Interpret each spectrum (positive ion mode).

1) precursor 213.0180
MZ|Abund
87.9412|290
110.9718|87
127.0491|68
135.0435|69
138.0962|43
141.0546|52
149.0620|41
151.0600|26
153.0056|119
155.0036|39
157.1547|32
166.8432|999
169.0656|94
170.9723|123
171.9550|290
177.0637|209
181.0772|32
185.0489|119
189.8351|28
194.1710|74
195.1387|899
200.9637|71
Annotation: Neutral losses: C3H6 to 170.9723. RT 10.5 min. Collision energy 35.

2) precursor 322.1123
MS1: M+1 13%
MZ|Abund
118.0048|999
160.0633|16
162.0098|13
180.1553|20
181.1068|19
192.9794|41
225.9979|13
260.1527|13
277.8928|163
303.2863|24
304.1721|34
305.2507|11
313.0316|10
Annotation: Tentative formulas, best first: C12H20NO9+ (43% of fragment height). RT 14.4 min. Collision energy 35.

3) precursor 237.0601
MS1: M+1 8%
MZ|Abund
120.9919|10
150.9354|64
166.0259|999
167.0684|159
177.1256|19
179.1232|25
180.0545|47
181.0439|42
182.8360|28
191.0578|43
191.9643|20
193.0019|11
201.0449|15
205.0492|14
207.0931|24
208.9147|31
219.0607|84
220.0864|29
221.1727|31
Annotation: Tentative formulas, best first: C8H13O8+ (26% of fragment height). RT 14.8 min. Collision energy 35.

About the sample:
Listed for the study as a whole: Petroselinum crispum, blank sample
Mass spectrometer: LTQ-FT (Thermo Fisher Scientific)
Sample metadata: tissue: shoot; organism: Petroselinum crispum; treatment: greenhouse grown, 34S labeled; cultivar: Paramount
Data set: LC-MS analysis of parsley
Repository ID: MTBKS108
